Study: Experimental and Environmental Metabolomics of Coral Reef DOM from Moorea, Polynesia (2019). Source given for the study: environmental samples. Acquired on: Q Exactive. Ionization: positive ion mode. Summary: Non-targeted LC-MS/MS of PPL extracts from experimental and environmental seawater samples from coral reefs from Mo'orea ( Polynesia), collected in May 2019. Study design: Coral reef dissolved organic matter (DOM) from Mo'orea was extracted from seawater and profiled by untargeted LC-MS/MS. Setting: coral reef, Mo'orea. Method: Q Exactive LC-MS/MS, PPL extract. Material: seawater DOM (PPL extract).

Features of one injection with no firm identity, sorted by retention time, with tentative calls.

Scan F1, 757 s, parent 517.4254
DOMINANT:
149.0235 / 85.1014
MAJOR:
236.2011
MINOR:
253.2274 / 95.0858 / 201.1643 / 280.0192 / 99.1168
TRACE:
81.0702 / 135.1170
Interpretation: Best ion formula, uncertain: C33H57O4+. Class: Benzene and substituted derivatives. Estimated probability 0.62.
Peak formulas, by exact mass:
81.0702 C6H9+
85.1014 C6H13+
95.0858 C7H11+
99.1168 C7H15+
135.1170 C10H15+
149.0235 C8H5O3+
201.1643 C15H21+

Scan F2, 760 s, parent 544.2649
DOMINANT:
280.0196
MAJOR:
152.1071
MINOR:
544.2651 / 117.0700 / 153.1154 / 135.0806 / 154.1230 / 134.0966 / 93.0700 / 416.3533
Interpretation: Small ions: 154.1230 C9H16NO+, 152.1071 C9H14NO+, 135.0806 C9H11O+, 134.0966 C9H12N+, 117.0700 C9H9+, 93.0700 C7H9+. Candidate ion formulas, none certain: C30H43NO4PS+ (92% of fragment height).

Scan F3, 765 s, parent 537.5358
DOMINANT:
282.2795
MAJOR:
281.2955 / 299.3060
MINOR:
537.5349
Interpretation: [M+H]+ of C34H68N2O2; probably N-[2-(hexadecanoylamino)ethyl]hexadecanamide, CCCCCCCCCCCCCCCC(=O)NCCNC(=O)CCCCCCCCCCCCCCC or a near isomer. Estimated probability 0.73.
Candidates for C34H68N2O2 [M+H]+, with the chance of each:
N-[2-(hexadecanoylamino)ethyl]hexadecanamide, CCCCCCCCCCCCCCCC(=O)NCCNC(=O)CCCCCCCCCCCCCCC, p=0.73
2-hexyl-N-[2-(2-hexyldecanoylamino)ethyl]decanamide, CCCCCCCCC(CCCCCC)C(=O)NCCNC(=O)C(CCCCCC)CCCCCCCC, p=0.04
not listed, p=0.23
Peak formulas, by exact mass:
281.2955 C18H37N2+
282.2795 C18H36NO+
299.3060 C18H39N2O+
537.5349 C34H69N2O2+ precursor

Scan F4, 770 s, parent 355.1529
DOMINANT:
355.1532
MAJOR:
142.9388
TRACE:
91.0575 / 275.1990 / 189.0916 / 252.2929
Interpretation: Best ion formula, uncertain: C21H23O5+. Possibly formed in the source.

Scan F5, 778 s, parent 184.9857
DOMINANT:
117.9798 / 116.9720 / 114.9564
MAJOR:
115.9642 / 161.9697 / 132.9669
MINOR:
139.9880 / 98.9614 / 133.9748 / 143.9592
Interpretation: Reads as inorganic or metal-containing ion. Estimated probability 0.80.

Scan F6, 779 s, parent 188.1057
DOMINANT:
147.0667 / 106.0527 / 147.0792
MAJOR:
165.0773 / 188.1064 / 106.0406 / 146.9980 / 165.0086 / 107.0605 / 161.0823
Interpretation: Small ions: 161.0823 C8H9N4+, 147.0667 C7H7N4+.

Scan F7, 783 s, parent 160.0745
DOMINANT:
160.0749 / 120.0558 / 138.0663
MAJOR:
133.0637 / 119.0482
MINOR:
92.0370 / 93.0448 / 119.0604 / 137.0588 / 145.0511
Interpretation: Precursor loses HCN to 133.0637. Small ions: 145.0511 C7H5N4+, 120.0558 C6H6N3+, 119.0604 C7H7N2+, 93.0448 C5H5N2+.

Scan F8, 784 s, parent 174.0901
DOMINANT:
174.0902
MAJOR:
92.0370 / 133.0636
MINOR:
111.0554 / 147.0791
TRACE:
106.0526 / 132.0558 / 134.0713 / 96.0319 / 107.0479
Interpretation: Precursor loses HCN to 147.0791. Small ions: 134.0713 C7H8N3+, 132.0558 C7H6N3+.

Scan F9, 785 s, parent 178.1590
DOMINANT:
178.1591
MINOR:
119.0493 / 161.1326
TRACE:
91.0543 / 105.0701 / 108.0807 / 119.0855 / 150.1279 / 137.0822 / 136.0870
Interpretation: Likely formula C12H19N ([M+H]+, ion C12H20N+). Estimated probability 0.92.
Peak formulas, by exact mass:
91.0543 C7H7+ (C5H13N lost)
105.0701 C8H9+ (C4H11N lost)
108.0807 C7H10N+ (C5H10 lost)
119.0855 C9H11+ (C3H9N lost)
150.1279 C10H16N+ (C2H4 lost)
161.1326 C12H17+ (NH3 lost)
178.1591 C12H20N+ precursor

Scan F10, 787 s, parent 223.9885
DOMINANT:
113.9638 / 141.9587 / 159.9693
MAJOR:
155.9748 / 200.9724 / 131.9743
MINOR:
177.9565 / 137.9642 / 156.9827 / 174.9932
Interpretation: Reads as inorganic or metal-containing ion. Estimated probability 0.80.

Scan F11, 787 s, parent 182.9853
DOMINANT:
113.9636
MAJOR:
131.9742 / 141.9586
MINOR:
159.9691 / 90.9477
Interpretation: Reads as inorganic or metal-containing ion. Estimated probability 0.80.

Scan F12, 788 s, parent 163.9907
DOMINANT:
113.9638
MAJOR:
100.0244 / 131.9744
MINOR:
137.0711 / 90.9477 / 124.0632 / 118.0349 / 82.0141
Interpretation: Probably not a sample metabolite as such: iron adduct ion, FeC5H6N3+. Estimated probability 0.90.

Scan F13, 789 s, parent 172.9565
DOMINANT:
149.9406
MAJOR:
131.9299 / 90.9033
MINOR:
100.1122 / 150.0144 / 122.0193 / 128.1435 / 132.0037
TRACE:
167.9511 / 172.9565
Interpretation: Reads as inorganic or metal-containing ion. Estimated probability 0.80.

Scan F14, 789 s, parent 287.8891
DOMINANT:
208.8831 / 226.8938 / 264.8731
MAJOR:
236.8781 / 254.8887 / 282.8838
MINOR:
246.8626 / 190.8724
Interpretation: Reads as inorganic or metal-containing ion. Estimated probability 0.80.

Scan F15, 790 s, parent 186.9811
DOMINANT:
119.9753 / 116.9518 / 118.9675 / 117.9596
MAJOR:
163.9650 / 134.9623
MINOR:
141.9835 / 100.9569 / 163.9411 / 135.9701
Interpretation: Reads as inorganic or metal-containing ion. Estimated probability 0.80.
